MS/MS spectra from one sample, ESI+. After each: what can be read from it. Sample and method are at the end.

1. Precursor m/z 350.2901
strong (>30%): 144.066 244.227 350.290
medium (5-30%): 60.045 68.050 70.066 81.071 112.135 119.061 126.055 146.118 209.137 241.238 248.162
Formula candidates: C18H40NO5+ (44% of fragment height). Assuming C18H40NO5+: peaks explained: 244.227 C14H30NO2+, 81.071 C6H9+. Energy setting: 27.5.

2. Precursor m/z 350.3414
strong (>30%): 69.071 [C5H9+] 71.086 [C5H11+] 88.113 [C5H14N+] 350.341 [precursor]
medium (5-30%): 53.003 [C3HO+] 55.055 [C4H7+] 57.071 [C4H9+] 67.055 [C5H7+] 81.071 [C6H9+] 83.086 [C6H11+] 95.086 [C7H11+] 97.102 [C7H13+] 114.091 [C6H12NO+] 151.097
Likely amylamine-C18:2, CCCCCC=CCC=CCCCCCCCC(=O)NCCCCC or a close isomer (C23H43NO, [M+H]+). Class: Fatty Acyls. Energy setting: 27.5.
Ranked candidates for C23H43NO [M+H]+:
- amylamine-C18:2, CCCCCC=CCC=CCCCCCCCC(=O)NCCCCC (0.35)
- other (0.65)

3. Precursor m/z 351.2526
strong (>30%): 67.055 [C5H7+] 71.086 [C5H11+] 72.045 79.055 [C6H7+] 81.071 [C6H9+] 91.055 [C7H7+] 93.070 [C7H9+] 95.086 [C7H11+] 107.086 [C8H11+] 135.117 [C10H15+] 179.144 [C12H19O+ loss of C9H16O3] 277.218 310.310 351.255 [precursor]
Ion formula C21H35O4+; adduct and structure open. Energy setting: 27.5.

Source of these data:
Study organism: Physcomitrium patens
Mass spectrometer: Q Exactive
Study: Reference metabolome of Physcomitrium patens, several tissues, redundant spectra removed
